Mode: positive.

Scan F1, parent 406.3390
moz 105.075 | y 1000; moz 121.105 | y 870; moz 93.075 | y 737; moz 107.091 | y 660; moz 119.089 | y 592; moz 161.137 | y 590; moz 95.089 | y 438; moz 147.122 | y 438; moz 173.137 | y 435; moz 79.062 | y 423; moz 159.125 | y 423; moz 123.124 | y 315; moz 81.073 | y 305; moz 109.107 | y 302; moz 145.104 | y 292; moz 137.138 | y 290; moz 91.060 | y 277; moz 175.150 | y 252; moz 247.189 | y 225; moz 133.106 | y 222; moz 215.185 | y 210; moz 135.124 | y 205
Small ions: 159.125 C6H15N4O+. No formula scored well. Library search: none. Observed at 11.6 min.

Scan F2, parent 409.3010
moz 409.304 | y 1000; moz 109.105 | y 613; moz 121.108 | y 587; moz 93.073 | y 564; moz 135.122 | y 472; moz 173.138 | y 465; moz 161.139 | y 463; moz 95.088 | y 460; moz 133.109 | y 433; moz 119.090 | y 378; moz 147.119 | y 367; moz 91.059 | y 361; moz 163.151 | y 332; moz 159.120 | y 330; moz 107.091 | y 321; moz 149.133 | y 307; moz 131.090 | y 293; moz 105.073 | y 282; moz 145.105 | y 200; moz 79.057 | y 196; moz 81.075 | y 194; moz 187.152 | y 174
Small ions: 149.133 C11H17+. No formula scored well. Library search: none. Observed at 11.8 min.

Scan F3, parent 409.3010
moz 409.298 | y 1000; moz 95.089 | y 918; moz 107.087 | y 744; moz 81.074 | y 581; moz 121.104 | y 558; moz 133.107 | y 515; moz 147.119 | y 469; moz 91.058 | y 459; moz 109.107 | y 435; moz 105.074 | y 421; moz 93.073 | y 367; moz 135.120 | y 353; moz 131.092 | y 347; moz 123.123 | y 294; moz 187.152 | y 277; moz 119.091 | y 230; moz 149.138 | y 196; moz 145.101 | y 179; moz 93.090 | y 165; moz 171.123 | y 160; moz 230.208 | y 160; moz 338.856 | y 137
Small ions: 145.101 C11H13+, 107.087 C8H11+. No formula scored well. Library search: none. Observed at 11.8 min.

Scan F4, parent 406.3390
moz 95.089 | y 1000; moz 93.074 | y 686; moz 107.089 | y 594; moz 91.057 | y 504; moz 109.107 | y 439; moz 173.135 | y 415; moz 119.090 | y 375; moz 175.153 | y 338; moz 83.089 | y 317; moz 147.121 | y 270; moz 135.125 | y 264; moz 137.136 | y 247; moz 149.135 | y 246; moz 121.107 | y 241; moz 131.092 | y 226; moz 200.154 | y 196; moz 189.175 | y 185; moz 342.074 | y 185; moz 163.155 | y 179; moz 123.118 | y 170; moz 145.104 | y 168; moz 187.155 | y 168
Small ions: 123.118 C9H15+. No formula scored well. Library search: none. Observed at 11.7 min.

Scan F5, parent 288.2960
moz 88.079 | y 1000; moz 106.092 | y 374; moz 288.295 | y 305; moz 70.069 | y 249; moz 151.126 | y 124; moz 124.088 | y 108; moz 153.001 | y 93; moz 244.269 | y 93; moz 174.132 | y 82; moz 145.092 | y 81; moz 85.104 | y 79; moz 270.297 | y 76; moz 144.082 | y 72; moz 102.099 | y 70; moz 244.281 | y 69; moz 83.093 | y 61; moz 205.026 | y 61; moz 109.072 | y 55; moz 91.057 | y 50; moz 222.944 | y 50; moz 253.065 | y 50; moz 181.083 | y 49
No formula scored well. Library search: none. Observed at 11.7 min.

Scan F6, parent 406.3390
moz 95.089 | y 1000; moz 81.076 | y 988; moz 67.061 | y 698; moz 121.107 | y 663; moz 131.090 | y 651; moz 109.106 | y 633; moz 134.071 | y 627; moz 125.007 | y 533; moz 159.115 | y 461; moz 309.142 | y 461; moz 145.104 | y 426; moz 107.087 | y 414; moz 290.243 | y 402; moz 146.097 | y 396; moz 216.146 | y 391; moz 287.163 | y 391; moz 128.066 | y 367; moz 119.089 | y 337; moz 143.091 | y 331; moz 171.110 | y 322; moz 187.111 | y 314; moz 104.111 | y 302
Small ions: 146.097 C10H12N+. No formula scored well. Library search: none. Observed at 12.0 min.

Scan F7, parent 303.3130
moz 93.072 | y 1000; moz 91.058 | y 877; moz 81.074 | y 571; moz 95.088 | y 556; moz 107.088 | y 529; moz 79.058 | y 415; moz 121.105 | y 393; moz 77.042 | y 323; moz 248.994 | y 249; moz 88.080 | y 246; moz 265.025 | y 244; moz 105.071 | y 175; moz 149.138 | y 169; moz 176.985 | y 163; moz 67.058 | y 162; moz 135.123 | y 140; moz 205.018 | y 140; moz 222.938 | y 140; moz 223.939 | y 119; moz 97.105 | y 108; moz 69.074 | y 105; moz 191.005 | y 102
No formula scored well. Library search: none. Observed at 13.0 min.

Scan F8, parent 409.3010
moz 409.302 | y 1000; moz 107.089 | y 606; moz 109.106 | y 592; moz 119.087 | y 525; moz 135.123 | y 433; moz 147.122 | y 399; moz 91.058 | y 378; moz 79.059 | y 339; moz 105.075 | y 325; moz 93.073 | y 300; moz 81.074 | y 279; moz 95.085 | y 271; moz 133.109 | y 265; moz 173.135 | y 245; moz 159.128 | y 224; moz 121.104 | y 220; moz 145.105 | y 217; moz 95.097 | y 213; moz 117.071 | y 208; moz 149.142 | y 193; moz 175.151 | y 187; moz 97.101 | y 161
Small ions: 119.087 C9H11+, 117.071 C9H9+. No formula scored well. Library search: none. Observed at 11.8 min.

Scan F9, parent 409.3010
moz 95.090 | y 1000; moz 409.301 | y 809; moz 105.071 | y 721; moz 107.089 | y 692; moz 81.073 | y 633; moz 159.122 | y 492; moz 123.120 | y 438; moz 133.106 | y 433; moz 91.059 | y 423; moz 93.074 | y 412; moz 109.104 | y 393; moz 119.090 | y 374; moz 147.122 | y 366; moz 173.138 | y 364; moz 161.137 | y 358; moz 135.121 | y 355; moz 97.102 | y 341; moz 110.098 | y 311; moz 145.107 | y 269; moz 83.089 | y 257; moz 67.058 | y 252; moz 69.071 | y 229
Small ions: 110.098 C7H12N+, 105.071 C8H9+, 97.102 C7H13+. No formula scored well. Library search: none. Observed at 11.8 min.

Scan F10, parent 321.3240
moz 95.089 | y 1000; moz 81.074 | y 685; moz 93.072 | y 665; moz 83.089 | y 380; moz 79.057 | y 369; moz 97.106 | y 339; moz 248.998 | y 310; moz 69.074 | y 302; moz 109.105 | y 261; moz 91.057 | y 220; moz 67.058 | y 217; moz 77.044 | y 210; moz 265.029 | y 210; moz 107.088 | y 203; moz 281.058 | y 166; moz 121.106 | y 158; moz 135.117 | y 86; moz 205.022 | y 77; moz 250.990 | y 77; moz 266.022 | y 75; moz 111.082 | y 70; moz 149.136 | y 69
Small ions: 111.082 C7H11O+. No formula scored well. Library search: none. Observed at 13.0 min.

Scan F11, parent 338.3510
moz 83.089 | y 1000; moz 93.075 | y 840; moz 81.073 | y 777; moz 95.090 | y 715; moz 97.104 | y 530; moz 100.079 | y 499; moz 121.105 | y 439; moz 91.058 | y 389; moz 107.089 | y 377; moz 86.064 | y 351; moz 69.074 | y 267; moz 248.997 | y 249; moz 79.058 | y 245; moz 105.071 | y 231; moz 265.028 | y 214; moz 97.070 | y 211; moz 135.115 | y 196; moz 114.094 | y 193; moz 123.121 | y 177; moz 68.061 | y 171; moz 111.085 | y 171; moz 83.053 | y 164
Small ions: 105.071 C8H9+. No formula scored well. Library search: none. Observed at 11.6 min.

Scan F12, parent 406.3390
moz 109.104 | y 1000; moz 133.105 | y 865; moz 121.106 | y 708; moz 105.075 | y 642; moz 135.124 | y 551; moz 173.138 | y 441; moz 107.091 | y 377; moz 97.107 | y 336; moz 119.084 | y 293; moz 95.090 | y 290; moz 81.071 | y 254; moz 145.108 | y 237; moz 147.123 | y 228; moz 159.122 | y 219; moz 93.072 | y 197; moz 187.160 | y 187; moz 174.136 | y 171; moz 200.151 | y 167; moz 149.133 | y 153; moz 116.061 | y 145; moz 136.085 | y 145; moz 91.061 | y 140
Small ions: 174.136 C6H16N5O+, 81.071 C6H9+. No formula scored well. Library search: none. Observed at 11.7 min.

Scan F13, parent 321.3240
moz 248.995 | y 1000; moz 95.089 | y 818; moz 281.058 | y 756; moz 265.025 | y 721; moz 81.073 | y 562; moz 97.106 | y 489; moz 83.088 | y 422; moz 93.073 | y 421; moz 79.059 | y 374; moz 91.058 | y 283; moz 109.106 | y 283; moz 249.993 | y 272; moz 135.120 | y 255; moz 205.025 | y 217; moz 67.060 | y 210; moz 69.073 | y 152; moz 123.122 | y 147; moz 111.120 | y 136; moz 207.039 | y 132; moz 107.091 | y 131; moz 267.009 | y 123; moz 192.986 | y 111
No formula scored well. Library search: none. Observed at 13.0 min.

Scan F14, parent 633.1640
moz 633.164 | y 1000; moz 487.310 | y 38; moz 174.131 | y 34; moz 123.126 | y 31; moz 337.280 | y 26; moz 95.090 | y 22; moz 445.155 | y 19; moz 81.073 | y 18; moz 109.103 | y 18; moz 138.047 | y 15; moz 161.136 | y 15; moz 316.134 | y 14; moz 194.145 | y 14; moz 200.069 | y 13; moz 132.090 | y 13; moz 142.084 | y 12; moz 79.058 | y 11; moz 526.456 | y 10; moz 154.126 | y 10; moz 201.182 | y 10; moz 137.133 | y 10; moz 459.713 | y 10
Small ions: 137.133 C10H17+. No formula scored well. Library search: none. Observed at 12.3 min.

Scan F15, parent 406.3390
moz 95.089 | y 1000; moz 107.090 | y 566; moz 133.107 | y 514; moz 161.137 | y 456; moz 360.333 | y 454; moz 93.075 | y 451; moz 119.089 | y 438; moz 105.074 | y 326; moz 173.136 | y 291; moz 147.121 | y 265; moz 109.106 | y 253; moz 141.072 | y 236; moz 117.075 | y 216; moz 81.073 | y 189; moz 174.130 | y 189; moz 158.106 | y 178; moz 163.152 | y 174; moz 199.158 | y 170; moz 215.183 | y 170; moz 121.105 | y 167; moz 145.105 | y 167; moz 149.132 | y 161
Losses from the precursor: CH2O2 to 360.333. No formula scored well. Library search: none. Observed at 11.8 min.

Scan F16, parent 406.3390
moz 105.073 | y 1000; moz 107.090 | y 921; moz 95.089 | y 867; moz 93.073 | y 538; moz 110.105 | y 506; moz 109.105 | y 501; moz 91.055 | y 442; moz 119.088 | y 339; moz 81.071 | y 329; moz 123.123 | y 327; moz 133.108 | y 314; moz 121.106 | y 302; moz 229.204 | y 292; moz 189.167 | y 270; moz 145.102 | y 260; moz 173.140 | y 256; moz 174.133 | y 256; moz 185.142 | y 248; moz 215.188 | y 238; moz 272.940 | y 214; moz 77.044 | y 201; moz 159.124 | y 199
Small ions: 173.140 C7H17N4O+, 145.102 C11H13+, 91.055 C7H7+, 81.071 C6H9+. No formula scored well. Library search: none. Observed at 11.9 min.

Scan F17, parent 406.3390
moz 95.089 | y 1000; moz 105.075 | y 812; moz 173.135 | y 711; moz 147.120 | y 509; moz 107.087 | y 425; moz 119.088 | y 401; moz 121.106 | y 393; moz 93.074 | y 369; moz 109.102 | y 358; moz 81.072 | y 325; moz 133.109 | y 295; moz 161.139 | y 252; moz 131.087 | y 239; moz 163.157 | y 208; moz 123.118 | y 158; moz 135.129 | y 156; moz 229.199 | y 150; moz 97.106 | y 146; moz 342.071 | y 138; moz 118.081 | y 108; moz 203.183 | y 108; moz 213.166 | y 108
Small ions: 131.087 C10H11+, 123.118 C9H15+, 109.102 C8H13+, 107.087 C8H11+. No formula scored well. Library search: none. Observed at 11.7 min.

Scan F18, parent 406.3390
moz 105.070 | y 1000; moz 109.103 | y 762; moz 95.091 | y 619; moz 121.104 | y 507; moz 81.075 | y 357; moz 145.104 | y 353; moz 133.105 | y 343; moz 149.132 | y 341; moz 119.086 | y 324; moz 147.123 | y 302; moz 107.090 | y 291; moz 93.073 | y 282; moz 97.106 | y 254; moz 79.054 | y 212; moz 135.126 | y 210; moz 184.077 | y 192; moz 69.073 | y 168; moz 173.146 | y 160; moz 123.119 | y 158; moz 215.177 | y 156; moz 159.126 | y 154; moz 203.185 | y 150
Small ions: 119.086 C9H11+, 105.070 C8H9+. No formula scored well. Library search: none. Observed at 11.7 min.

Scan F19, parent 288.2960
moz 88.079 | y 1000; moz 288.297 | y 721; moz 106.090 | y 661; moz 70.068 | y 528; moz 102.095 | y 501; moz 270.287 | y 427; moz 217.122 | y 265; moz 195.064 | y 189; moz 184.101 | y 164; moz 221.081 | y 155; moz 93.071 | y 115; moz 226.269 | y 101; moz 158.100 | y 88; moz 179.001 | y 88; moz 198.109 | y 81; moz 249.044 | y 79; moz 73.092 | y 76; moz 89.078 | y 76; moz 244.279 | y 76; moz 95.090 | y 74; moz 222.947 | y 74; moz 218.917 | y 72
No formula scored well. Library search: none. Observed at 11.8 min.

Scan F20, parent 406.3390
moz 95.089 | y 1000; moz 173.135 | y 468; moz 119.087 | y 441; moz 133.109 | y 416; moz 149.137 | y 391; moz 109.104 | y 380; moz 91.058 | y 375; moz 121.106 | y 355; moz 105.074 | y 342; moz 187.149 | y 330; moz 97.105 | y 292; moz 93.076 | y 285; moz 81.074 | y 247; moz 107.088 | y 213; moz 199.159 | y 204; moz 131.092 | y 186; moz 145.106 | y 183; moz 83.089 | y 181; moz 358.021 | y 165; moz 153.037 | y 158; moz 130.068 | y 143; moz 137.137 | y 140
Small ions: 119.087 C9H11+. No formula scored well. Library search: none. Observed at 11.9 min.

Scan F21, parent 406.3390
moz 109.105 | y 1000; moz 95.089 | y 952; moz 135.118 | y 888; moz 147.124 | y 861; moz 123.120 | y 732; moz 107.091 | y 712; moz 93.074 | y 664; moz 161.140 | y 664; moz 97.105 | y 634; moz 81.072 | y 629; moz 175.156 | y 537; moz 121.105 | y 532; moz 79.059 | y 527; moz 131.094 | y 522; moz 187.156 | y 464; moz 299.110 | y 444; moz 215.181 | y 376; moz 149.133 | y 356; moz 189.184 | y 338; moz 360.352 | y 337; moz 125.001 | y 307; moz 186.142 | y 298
Small ions: 161.140 C6H17N4O+, 149.133 C11H17+, 135.118 C10H15+. No formula scored well. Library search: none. Observed at 11.9 min.

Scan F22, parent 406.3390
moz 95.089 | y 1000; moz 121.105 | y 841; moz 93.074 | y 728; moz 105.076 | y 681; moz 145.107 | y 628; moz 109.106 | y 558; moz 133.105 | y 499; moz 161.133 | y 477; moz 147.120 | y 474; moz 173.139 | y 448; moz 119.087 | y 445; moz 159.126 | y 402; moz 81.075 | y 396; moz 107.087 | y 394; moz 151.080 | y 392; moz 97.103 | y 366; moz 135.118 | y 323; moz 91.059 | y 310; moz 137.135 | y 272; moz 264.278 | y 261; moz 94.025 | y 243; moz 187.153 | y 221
Small ions: 161.133 C12H17+, 135.118 C10H15+, 119.087 C9H11+, 107.087 C8H11+, 97.103 C7H13+. No formula scored well. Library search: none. Observed at 11.6 min.

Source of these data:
Organism: Rhizoctonia solani
Mass spectrometer: Xevo G2 Q-Tof
Preparation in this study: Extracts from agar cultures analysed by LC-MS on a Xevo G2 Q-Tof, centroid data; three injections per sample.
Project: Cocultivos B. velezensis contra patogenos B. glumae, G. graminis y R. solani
